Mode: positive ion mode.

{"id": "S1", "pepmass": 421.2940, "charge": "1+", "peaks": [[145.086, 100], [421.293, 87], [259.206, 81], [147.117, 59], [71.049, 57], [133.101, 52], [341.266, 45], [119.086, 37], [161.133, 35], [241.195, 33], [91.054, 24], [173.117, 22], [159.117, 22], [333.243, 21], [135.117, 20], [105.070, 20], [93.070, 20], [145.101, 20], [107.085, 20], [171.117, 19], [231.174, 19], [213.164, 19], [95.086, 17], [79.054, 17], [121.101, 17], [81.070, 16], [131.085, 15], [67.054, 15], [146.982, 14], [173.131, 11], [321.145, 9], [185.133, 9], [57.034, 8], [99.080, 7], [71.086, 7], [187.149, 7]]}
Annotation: Tentative composition C25H41O5+. Eluted at 458 s.
Fragment ions: 421.293: precursor | 333.243: C21H33O3+ | 259.206: C18H27O+ | 241.195: C18H25+ | 231.174: C16H23O+ | 213.164: C16H21+ | 187.149: C14H19+ | 185.133: C14H17+ | 173.117: C9H17O3+ | 171.117: C13H15+ | 161.133: C12H17+ | 159.117: C12H15+ | 147.117: C11H15+ | 145.101: C11H13+ | 145.086: C7H13O3+ | 135.117: C10H15+ | 133.101: C10H13+ | 131.085: C10H11+ | 121.101: C9H13+ | 119.086: C9H11+ | 107.085: C8H11+ | 105.070: C8H9+ | 99.080: C6H11O+ | 95.086: C7H11+ | 93.070: C7H9+ | 91.054: C7H7+ | 81.070: C6H9+ | 79.054: C6H7+ | 71.086: C5H11+ | 71.049: C4H7O+ | 67.054: C5H7+ | 57.034: C3H5O+

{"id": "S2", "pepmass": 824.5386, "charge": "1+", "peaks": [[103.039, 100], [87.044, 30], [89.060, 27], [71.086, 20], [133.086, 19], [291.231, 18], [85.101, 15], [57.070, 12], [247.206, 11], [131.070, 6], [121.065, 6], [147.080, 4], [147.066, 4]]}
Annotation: Tentatively CCCCCCCCCc1ccc(OCCOCCOCCOCCOCCOCCOCCOCCOCCOCCOCCOCCOCC(=O)O)cc1 (C41H74O15, [M+NH4]+). Eluted at 458 s.
Fragment ions: 247.206: C17H27O+ | 147.080: C10H11O+ | 147.066: C6H11O4+ | 133.086: C6H13O3+ | 131.070: C6H11O3+ | 121.065: C8H9O+ | 103.039: C4H7O3+ | 89.060: C4H9O2+ | 87.044: C4H7O2+ | 85.101: C6H13+ | 71.086: C5H11+ | 57.070: C4H9+
Ranked candidates for C41H74O15 [M+NH4]+: 0.64 CCCCCCCCCc1ccc(OCCOCCOCCOCCOCCOCCOCCOCCOCCOCCOCCOCCOCC(=O)O)cc1 | 0.06 CCC(C)CCC(CC)c1ccc(OCCOCCOCCOCCOCCOCCOCCOCCOCCOCCOCCOCCOCC(=O)O)cc1 | 0.03 CCCCCCCCc1ccc(OCCOCCOCCOCCOCCOCCOCCOCCOCCOCCOCCOCCOCC(=O)OC)cc1 | 0.27 other

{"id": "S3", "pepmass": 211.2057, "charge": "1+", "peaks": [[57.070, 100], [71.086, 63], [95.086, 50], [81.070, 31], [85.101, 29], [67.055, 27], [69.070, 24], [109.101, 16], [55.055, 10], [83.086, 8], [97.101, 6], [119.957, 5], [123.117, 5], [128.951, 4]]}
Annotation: Tentatively Myristic acid, CCCCCCCCCCCCCC(=O)O or a related isomer (C14H28O2, [M+H-H2O]+). Eluted at 458 s.
Fragment ions: 123.117: C9H15+ | 109.101: C8H13+ | 97.101: C7H13+ | 95.086: C7H11+ | 85.101: C6H13+ | 83.086: C6H11+ | 81.070: C6H9+ | 71.086: C5H11+ | 69.070: C5H9+ | 67.055: C5H7+ | 57.070: C4H9+ | 55.055: C4H7+
Ranked candidates for C14H28O2 [M+H-H2O]+: 0.67 Myristic acid, CCCCCCCCCCCCCC(=O)O | 0.08 2-hydroxytetradecan-5-one, CCCCCCCCCC(=O)CCC(C)O | 0.05 1-hydroxytetradecan-4-one, CCCCCCCCCCC(=O)CCCO | 0.20 other

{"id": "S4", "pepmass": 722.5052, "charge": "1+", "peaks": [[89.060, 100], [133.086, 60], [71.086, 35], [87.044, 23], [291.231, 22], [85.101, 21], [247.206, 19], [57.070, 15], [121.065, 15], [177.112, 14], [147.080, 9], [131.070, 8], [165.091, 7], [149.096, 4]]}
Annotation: Tentatively CCCCCCCCCc1ccc(OCCOCCOCCOCCOCCOCCOCCOCCOCCOCCOCCO)cc1 or a related isomer (C37H68O12, [M+NH4]+). Eluted at 458 s.
Fragment ions: 291.231: C19H31O2+ | 247.206: C17H27O+ | 177.112: C8H17O4+ | 165.091: C10H13O2+ | 149.096: C10H13O+ | 147.080: C10H11O+ | 133.086: C6H13O3+ | 131.070: C6H11O3+ | 121.065: C8H9O+ | 89.060: C4H9O2+ | 87.044: C4H7O2+ | 85.101: C6H13+ | 71.086: C5H11+ | 57.070: C4H9+
Ranked candidates for C37H68O12 [M+NH4]+: 0.37 CCCCCCCCCc1ccc(OCCOCCOCCOCCOCCOCCOCCOCCOCCOCCOCCO)cc1 | 0.11 CCCCCCC(C)(C)c1ccc(OCCOCCOCCOCCOCCOCCOCCOCCOCCOCCOCCO)cc1 | 0.06 CCC(C)CCC(CC)c1ccc(OCCOCCOCCOCCOCCOCCOCCOCCOCCOCCOCCO)cc1 | 0.46 other

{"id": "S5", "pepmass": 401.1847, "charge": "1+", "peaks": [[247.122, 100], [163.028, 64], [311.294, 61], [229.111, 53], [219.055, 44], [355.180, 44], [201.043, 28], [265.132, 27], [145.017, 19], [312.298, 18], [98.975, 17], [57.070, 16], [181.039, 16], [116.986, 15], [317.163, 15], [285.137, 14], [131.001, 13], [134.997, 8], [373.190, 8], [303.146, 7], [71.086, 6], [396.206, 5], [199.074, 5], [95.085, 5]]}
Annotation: Mass differences fit CH2O2 to 355.180. Low-mass fragments fit 71.086 C5H11+, 57.070 C4H9+. Eluted at 459 s.

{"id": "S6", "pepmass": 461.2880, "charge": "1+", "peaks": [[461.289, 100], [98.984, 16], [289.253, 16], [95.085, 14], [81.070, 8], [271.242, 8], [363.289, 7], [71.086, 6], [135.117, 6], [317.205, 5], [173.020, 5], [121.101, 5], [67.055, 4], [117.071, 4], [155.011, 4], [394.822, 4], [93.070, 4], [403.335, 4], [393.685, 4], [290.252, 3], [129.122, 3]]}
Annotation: Low-mass fragments fit 135.117 C10H15+, 121.101 C9H13+, 95.085 C7H11+, 93.070 C7H9+, 81.070 C6H9+, 71.086 C5H11+, 67.055 C5H7+. Formula candidates: C25H42NaO6+ (72% of fragment height). Eluted at 460 s.

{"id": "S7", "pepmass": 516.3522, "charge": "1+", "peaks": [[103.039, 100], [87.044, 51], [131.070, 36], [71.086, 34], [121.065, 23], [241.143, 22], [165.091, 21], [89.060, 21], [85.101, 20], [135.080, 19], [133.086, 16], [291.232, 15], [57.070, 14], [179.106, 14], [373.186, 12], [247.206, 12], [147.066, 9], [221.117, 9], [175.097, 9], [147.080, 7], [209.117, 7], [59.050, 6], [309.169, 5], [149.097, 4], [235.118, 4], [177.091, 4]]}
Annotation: Tentatively CCCCCCCCCc1ccc(OCCOCCOCCOCCOCCOCC(=O)O)cc1 or a related isomer (C27H46O8, [M+NH4]+). Eluted at 460 s.
Fragment ions: 373.186: C18H29O8+ | 291.232: C19H31O2+ | 247.206: C17H27O+ | 241.143: C13H21O4+ | 235.118: C10H19O6+ | 221.117: C13H17O3+ | 209.117: C12H17O3+ | 179.106: C11H15O2+ | 177.091: C11H13O2+ | 175.097: C8H15O4+ | 165.091: C10H13O2+ | 149.097: C10H13O+ | 147.080: C10H11O+ | 147.066: C6H11O4+ | 135.080: C9H11O+ | 131.070: C6H11O3+ | 121.065: C8H9O+ | 103.039: C4H7O3+ | 87.044: C4H7O2+ | 85.101: C6H13+ | 71.086: C5H11+ | 59.050: C3H7O+ | 57.070: C4H9+
Ranked candidates for C27H46O8 [M+NH4]+: 0.42 CCCCCCCCCc1ccc(OCCOCCOCCOCCOCCOCC(=O)O)cc1 | 0.08 CCC(C)CCC(CC)c1ccc(OCCOCCOCCOCCOCCOCC(=O)O)cc1 | 0.50 other

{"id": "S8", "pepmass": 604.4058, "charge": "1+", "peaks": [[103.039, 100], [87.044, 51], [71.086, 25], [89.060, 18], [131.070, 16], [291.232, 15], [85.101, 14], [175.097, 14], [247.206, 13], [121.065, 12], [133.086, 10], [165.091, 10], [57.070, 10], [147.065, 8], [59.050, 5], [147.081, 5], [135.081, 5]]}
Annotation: Tentatively CCCCCCCCCc1ccc(OCCOCCOCCOCCOCCOCCOCCOCC(=O)O)cc1 or a related isomer (C31H54O10, [M+NH4]+). Eluted at 461 s.
Fragment ions: 291.232: C19H31O2+ | 247.206: C17H27O+ | 175.097: C8H15O4+ | 165.091: C10H13O2+ | 147.081: C10H11O+ | 147.065: C6H11O4+ | 135.081: C9H11O+ | 133.086: C6H13O3+ | 131.070: C6H11O3+ | 121.065: C8H9O+ | 103.039: C4H7O3+ | 89.060: C4H9O2+ | 87.044: C4H7O2+ | 85.101: C6H13+ | 71.086: C5H11+ | 59.050: C3H7O+ | 57.070: C4H9+
Ranked candidates for C31H54O10 [M+NH4]+: 0.39 CCCCCCCCCc1ccc(OCCOCCOCCOCCOCCOCCOCCOCC(=O)O)cc1 | 0.05 CCC(C)CCC(CC)c1ccc(OCCOCCOCCOCCOCCOCCOCCOCC(=O)O)cc1 | 0.03 CCCCCCC(C)(C)c1ccc(OCCOCCOCCOCCOCCOCCOCCOCC(=O)O)cc1 (in silico) | 0.53 other

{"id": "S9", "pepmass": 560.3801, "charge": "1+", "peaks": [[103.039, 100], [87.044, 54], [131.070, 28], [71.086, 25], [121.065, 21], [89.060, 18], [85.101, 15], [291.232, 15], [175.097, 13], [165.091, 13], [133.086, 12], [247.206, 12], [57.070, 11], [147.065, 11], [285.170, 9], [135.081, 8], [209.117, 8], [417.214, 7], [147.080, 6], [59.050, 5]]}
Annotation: Tentatively CCCCCCCCCc1ccc(OCCOCCOCCOCCOCCOCCOCC(=O)O)cc1 or a related isomer (C29H50O9, [M+NH4]+). Eluted at 461 s.
Fragment ions: 417.214: C20H33O9+ | 291.232: C19H31O2+ | 285.170: C15H25O5+ | 247.206: C17H27O+ | 209.117: C12H17O3+ | 175.097: C8H15O4+ | 165.091: C10H13O2+ | 147.080: C10H11O+ | 147.065: C6H11O4+ | 135.081: C9H11O+ | 133.086: C6H13O3+ | 131.070: C6H11O3+ | 121.065: C8H9O+ | 103.039: C4H7O3+ | 89.060: C4H9O2+ | 87.044: C4H7O2+ | 85.101: C6H13+ | 71.086: C5H11+ | 59.050: C3H7O+ | 57.070: C4H9+
Ranked candidates for C29H50O9 [M+NH4]+: 0.36 CCCCCCCCCc1ccc(OCCOCCOCCOCCOCCOCCOCC(=O)O)cc1 | 0.08 CCC(C)CCC(CC)c1ccc(OCCOCCOCCOCCOCCOCCOCC(=O)O)cc1 | 0.56 other

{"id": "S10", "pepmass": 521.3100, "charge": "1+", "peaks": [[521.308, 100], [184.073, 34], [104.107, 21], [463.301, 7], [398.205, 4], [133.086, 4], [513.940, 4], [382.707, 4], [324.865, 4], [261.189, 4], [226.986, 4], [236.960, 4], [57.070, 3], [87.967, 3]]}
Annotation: Low-mass fragments fit 104.107 C5H14NO+, 57.070 C4H9+. Eluted at 463 s.

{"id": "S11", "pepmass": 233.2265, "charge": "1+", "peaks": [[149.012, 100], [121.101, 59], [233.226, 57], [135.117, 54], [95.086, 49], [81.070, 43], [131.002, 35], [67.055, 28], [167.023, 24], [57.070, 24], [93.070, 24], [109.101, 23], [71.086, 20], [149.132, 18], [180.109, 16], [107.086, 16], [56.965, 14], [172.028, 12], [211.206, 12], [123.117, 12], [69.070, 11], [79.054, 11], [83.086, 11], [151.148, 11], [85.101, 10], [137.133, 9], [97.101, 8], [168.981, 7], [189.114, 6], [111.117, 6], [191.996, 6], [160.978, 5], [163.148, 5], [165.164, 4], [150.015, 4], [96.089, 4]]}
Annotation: Tentative composition C17H29+. Eluted at 464 s.
Fragment ions: 233.226: precursor | 165.164: C12H21+ | 163.148: C12H19+ | 151.148: C11H19+ | 149.132: C11H17+ | 137.133: C10H17+ | 135.117: C10H15+ | 123.117: C9H15+ | 121.101: C9H13+ | 111.117: C8H15+ | 109.101: C8H13+ | 107.086: C8H11+ | 97.101: C7H13+ | 95.086: C7H11+ | 93.070: C7H9+ | 85.101: C6H13+ | 83.086: C6H11+ | 81.070: C6H9+ | 79.054: C6H7+ | 71.086: C5H11+ | 69.070: C5H9+ | 67.055: C5H7+ | 57.070: C4H9+

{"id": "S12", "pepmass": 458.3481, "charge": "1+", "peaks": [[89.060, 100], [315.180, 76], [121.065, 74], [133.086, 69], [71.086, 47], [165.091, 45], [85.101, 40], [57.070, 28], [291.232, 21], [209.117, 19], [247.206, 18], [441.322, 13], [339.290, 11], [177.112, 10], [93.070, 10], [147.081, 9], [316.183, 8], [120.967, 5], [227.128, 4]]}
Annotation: Tentatively CCCCCCCCCc1ccc(OCCOCCOCCOCCOCCO)cc1 or a related isomer (C25H44O6, [M+NH4]+). Eluted at 464 s.
Fragment ions: 441.322: C25H45O6+ | 339.290: C21H39O3+ | 315.180: C16H27O6+ | 247.206: C17H27O+ | 227.128: C12H19O4+ | 209.117: C12H17O3+ | 165.091: C10H13O2+ | 147.081: C10H11O+ | 121.065: C8H9O+ | 93.070: C7H9+ | 85.101: C6H13+ | 71.086: C5H11+ | 57.070: C4H9+
Ranked candidates for C25H44O6 [M+NH4]+: 0.28 CCCCCCC(C)(C)c1ccc(OCCOCCOCCOCCOCCO)cc1 | 0.14 CCCCCCCCCc1ccc(OCCOCCOCCOCCOCCO)cc1 | 0.58 other

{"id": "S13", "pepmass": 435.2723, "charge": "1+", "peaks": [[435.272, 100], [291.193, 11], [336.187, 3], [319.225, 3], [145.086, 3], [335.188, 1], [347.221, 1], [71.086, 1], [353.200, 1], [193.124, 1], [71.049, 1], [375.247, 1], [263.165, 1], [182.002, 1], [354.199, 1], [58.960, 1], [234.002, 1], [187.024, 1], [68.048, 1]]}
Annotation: Tentative composition C23H40NaO6+. Eluted at 465 s.
Fragment ions: 435.272: precursor | 319.225: C18H32NaO3+ | 291.193: C16H28NaO3+ | 263.165: C16H23O3+ | 187.024: C7H7O6+ | 145.086: C7H13O3+ | 71.086: C5H11+ | 71.049: C4H7O+

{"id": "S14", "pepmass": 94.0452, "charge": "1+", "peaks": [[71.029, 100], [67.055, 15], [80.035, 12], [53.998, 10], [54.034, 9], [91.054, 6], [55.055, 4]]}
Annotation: Unknown. Eluted at 467 s.

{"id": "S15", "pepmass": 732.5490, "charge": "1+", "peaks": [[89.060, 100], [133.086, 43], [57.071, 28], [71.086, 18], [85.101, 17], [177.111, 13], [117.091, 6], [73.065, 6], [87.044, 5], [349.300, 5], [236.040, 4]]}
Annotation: Tentatively CCCCCCCCCCCCOCCOCCOCCOCCOCCOCCOCCOCCOCCOCCOCCOCCO or a related isomer (C36H74O13, [M+NH4]+). Eluted at 468 s.
Fragment ions: 236.040: C7H10NO8+ | 177.111: C8H17O4+ | 133.086: C6H13O3+ | 117.091: C6H13O2+ | 89.060: C4H9O2+ | 87.044: C4H7O2+ | 85.101: C6H13+ | 73.065: C4H9O+ | 71.086: C5H11+ | 57.071: C4H9+
Ranked candidates for C36H74O13 [M+NH4]+: 0.56 CCCCCCCCCCCCOCCOCCOCCOCCOCCOCCOCCOCCOCCOCCOCCOCCO | 0.44 other

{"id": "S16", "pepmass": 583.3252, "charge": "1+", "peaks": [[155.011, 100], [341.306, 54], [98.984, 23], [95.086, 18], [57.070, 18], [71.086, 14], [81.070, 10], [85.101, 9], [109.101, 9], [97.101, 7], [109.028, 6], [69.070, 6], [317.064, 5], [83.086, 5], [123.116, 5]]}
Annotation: Likely the lipid LPI 18:0 (C27H53O12P, [M+H-H2O]+). Eluted at 468 s.
Fragment ions: 341.306: C21H41O3+ | 317.064: C9H18O10P+ | 155.011: C3H8O5P+ | 123.116: C9H15+ | 109.101: C8H13+ | 109.028: C6H5O2+ | 98.984: H4O4P+ | 97.101: C7H13+ | 95.086: C7H11+ | 85.101: C6H13+ | 83.086: C6H11+ | 81.070: C6H9+ | 71.086: C5H11+ | 69.070: C5H9+ | 57.070: C4H9+

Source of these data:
Sample origin: Escherichia coli
Mass spectrometer: Q Exactive
Preparation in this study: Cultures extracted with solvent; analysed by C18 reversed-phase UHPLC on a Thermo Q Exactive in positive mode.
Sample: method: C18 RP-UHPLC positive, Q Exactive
Title: cheese cultures - Jan 2018
Tags: cheese, bacteria, fungi, untargeted
